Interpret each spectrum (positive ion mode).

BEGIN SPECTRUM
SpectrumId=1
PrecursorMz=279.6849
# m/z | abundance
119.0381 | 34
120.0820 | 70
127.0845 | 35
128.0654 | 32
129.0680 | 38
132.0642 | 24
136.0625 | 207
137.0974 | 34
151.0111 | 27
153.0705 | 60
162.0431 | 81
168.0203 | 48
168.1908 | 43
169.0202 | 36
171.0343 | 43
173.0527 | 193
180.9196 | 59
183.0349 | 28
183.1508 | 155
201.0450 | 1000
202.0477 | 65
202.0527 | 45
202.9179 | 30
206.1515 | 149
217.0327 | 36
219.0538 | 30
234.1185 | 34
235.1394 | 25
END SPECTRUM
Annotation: Likely multiply charged ion. This ion alone may not settle the call. Estimated probability 0.90. The spectrum may be mixed. Retention time: 5.5 min. Collision energy 15.

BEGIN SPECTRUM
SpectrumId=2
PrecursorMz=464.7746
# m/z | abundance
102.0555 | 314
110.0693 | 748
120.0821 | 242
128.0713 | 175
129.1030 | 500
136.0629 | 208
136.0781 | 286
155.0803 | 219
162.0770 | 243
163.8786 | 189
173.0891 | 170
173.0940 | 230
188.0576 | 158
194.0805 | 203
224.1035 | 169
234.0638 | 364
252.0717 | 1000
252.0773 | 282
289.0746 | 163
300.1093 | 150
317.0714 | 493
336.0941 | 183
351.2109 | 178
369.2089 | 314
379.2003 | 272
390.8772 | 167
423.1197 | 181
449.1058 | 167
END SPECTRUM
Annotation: Low-mass fragments fit 129.1030 C6H13N2O+, 128.0713 C6H10NO2+, 102.0555 C4H8NO2+. Formula: undetermined. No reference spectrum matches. The spectrum may be mixed. Retention time: 5.6 min. Collision energy 15.

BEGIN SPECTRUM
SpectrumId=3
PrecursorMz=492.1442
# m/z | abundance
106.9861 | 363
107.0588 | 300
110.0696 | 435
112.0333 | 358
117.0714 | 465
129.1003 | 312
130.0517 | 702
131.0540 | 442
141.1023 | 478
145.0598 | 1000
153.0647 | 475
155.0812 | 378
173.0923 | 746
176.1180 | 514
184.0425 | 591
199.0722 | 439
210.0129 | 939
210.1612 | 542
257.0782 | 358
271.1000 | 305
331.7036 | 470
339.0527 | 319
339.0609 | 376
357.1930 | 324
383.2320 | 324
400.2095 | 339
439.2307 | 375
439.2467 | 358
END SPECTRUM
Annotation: Low-mass fragments fit 173.0923 C7H13N2O3+. Formula: undetermined. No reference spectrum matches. The spectrum may be mixed. Retention time: 5.8 min. Collision energy 15.

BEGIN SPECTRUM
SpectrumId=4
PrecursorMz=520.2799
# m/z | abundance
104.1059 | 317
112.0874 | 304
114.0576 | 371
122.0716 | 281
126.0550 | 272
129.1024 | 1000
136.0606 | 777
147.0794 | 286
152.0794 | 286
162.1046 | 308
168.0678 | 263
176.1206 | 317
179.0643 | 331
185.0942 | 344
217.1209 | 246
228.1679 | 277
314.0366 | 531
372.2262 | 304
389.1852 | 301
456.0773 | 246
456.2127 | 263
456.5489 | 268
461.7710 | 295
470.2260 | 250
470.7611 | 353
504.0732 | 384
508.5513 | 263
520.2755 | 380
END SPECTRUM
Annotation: Low-mass fragments fit 129.1024 C6H13N2O+, 126.0550 C6H8NO2+, 122.0716 C6H8N3+. Formula: undetermined. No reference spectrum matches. The spectrum may be mixed. Retention time: 5.8 min. Collision energy 15.

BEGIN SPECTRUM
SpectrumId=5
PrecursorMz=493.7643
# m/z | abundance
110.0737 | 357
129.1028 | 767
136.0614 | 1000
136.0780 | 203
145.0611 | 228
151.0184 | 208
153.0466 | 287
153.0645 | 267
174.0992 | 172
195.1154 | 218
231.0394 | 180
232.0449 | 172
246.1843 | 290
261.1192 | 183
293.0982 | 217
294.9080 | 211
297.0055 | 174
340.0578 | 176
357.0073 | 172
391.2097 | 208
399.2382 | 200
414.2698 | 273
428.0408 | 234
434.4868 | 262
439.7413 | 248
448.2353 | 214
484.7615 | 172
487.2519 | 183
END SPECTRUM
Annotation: Likely multiply charged ion. This ion alone may not settle the call. Estimated probability 0.90. The spectrum may be mixed. Retention time: 5.8 min. Collision energy 15.

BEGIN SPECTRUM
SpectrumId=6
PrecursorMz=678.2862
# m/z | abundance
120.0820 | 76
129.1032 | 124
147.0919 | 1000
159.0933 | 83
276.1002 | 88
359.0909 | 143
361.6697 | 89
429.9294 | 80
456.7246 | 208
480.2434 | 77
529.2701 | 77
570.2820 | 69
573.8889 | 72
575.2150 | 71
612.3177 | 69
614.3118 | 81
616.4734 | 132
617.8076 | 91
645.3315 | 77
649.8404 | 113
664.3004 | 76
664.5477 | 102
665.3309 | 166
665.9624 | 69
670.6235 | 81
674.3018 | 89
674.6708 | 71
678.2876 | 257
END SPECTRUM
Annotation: Low-mass fragments fit 147.0919 C9H11N2+, 129.1032 C6H13N2O+. Formula: undetermined. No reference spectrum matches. The spectrum may be mixed. Retention time: 6.1 min. Collision energy 15.

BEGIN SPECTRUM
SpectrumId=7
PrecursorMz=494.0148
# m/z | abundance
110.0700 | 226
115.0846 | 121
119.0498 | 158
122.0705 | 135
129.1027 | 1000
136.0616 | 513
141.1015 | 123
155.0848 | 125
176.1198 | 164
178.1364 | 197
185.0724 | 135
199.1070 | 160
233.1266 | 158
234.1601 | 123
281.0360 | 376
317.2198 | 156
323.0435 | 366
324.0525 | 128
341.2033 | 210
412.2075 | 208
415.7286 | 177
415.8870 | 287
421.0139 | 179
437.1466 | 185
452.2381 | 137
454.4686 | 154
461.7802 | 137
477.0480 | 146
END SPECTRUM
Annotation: Low-mass fragments fit 129.1027 C6H13N2O+. Formula: undetermined. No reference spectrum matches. The spectrum may be mixed. Retention time: 6.2 min. Collision energy 15.

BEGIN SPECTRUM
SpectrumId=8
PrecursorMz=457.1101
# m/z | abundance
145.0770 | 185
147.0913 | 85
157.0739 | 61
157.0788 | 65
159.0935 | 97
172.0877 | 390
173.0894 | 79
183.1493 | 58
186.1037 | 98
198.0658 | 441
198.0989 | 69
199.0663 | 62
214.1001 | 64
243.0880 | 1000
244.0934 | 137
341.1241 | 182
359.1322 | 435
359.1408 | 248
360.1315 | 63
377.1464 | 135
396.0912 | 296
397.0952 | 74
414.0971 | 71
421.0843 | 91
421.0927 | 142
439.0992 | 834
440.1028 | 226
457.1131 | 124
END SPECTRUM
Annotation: Ion C17H22N4O9P+, likely [M+H]+ of C17H21N4O9P; structure open. Retention time: 6.2 min. Collision energy 15.

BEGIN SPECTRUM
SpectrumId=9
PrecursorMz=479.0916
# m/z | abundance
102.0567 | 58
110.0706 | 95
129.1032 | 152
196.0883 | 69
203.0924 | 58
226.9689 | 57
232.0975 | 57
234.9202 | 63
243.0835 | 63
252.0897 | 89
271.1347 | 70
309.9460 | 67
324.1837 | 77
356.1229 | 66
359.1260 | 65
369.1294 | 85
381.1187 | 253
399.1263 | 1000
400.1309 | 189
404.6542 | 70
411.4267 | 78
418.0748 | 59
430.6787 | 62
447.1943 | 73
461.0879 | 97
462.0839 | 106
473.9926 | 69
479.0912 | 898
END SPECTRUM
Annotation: Neutral losses: HPO3 to 399.1263. Low-mass fragments fit 129.1032 C6H13N2O+. Formula: undetermined. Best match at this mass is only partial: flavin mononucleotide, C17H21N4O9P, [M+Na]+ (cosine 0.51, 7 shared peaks). The spectrum may be mixed. Retention time: 6.3 min. Collision energy 15.

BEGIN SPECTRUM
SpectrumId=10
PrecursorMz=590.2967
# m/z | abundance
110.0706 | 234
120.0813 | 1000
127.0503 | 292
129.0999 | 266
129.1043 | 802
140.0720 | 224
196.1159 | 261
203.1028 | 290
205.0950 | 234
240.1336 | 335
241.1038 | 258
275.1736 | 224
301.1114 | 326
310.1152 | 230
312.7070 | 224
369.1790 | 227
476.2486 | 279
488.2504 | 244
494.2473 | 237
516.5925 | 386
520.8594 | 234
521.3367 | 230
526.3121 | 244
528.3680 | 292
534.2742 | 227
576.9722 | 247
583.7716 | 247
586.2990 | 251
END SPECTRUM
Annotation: Low-mass fragments fit 127.0503 C5H7N2O2+, 120.0813 C8H10N+. Possible markers: 120.0813 (phenylalanine immonium). Formula: undetermined. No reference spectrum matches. The spectrum may be mixed. Retention time: 6.3 min. Collision energy 15.

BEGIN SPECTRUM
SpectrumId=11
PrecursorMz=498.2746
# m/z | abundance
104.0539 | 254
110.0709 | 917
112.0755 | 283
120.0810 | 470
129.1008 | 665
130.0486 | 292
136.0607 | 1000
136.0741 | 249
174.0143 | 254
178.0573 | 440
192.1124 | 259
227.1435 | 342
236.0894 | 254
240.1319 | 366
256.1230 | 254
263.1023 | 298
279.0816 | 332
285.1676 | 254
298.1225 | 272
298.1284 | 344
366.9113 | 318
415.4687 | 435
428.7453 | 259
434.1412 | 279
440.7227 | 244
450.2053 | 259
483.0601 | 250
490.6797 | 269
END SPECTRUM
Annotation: Low-mass fragments fit 120.0810 C8H10N+, 110.0709 C5H8N3+. Possible markers: 120.0810 (phenylalanine immonium), 110.0709 (histidine immonium). Formula: undetermined. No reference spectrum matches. The spectrum may be mixed. Retention time: 6.3 min. Collision energy 15.

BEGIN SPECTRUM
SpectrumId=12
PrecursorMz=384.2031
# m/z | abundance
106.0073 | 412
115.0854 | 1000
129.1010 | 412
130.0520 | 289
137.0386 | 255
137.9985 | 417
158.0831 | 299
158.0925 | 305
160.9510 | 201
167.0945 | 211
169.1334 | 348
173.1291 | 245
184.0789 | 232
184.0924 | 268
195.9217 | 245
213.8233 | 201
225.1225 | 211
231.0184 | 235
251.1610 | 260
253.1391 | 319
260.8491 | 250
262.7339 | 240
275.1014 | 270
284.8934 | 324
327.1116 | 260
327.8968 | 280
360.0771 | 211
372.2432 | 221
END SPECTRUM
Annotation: Low-mass fragments fit 158.0925 C6H12N3O2+. Formula: undetermined. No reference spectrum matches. Retention time: 6.5 min. Collision energy 15.

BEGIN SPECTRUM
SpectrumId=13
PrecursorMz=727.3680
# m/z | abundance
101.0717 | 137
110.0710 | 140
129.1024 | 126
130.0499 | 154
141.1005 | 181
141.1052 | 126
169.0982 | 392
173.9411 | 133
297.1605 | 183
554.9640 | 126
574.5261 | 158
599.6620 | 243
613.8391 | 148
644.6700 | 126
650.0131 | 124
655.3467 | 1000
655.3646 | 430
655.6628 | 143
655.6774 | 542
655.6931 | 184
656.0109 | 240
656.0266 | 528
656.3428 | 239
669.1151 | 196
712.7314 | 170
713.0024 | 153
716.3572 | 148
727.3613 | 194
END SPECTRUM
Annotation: Low-mass fragments fit 130.0499 C5H8NO3+, 129.1024 C6H13N2O+, 110.0710 C5H8N3+, 101.0717 C4H9N2O+. Formula: undetermined. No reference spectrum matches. The spectrum may be mixed. Retention time: 6.5 min. Collision energy 15.

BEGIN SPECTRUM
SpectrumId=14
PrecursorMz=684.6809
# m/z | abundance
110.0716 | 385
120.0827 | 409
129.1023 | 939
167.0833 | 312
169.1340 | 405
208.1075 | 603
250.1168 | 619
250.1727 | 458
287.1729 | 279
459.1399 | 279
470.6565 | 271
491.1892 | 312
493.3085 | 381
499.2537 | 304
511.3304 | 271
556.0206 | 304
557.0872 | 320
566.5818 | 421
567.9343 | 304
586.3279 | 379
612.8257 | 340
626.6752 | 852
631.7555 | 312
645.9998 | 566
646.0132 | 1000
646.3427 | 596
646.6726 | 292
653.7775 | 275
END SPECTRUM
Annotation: Low-mass fragments fit 169.1340 C9H17N2O+, 129.1023 C6H13N2O+. Formula: undetermined. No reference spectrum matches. The spectrum may be mixed. Retention time: 6.6 min. Collision energy 15.

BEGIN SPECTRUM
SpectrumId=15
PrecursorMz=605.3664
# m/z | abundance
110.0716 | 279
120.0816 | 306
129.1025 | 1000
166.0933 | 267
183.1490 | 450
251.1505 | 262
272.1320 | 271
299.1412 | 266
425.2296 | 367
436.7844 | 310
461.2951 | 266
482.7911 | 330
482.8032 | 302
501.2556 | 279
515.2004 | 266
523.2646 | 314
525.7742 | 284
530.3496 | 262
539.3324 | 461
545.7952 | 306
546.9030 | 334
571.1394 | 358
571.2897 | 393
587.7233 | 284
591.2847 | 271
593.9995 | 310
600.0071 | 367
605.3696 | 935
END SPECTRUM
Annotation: Low-mass fragments fit 129.1025 C6H13N2O+, 120.0816 C8H10N+. Possible markers: 120.0816 (phenylalanine immonium). Formula: undetermined. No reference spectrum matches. The spectrum may be mixed. Retention time: 6.6 min. Collision energy 15.

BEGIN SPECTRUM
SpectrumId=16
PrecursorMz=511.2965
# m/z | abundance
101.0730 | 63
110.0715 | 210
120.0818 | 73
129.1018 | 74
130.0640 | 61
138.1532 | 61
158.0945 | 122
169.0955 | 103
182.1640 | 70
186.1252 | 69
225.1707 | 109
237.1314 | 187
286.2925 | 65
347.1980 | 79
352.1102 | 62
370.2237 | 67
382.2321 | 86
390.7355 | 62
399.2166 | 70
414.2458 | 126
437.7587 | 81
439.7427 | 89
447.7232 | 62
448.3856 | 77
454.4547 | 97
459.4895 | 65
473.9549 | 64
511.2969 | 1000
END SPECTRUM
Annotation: Low-mass fragments fit 110.0715 C5H8N3+. Possible markers: 110.0715 (histidine immonium). Formula: undetermined. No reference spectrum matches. The spectrum may be mixed. Retention time: 6.7 min. Collision energy 15.

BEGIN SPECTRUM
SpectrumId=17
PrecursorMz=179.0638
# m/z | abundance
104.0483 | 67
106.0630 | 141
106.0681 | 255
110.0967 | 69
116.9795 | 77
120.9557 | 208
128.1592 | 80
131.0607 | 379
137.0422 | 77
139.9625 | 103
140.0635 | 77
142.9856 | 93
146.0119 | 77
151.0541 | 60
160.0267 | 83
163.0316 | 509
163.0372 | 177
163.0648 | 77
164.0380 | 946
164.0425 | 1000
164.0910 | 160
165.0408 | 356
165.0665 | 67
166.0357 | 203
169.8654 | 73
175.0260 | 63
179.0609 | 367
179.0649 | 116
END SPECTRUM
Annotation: Neutral losses: CH4S to 131.0607. Low-mass fragments fit 131.0607 C8H7N2+. Formula: undetermined. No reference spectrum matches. Retention time: 6.7 min. Collision energy 15.

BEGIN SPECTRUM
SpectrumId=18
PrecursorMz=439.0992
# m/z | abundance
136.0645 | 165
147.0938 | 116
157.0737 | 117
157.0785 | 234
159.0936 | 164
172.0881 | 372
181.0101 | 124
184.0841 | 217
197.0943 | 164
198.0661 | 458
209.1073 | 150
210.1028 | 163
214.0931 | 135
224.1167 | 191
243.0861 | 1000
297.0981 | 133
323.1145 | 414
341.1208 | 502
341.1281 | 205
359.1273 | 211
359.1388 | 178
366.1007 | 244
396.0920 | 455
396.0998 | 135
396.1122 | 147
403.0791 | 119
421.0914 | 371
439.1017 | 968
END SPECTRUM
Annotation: Ion C17H20N4O8P+, likely [M+H]+ of C17H19N4O8P; structure open. Retention time: 6.7 min. Collision energy 15.

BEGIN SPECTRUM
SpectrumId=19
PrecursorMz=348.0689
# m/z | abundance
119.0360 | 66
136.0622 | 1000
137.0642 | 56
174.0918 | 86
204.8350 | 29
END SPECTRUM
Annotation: [M+H]+ of C10H14N5O7P; probably adenosine 5'-monophosphate, Nc1ncnc2c1ncn2C1OC(COP(=O)(O)O)C(O)C1O or a near isomer. Estimated probability 0.81. Retention time: 6.8 min. Collision energy 15.
Peaks:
119.0360 C5H3N4+
136.0622 C5H6N5+
Ranked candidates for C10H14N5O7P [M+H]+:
adenosine 5'-monophosphate, Nc1ncnc2c1ncn2C1OC(COP(=O)(O)O)C(O)C1O (27%)
3'-AMP, Nc1ncnc2c1ncn2C1OC(CO)C(OP(=O)(O)O)C1O (5%)
2'-Adenylic acid, Nc1ncnc2c1ncn2C1OC(CO)C(O)C1OP(=O)(O)O (4%)
other (64%)

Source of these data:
Acquired on: Waters SYNAPT G2-S
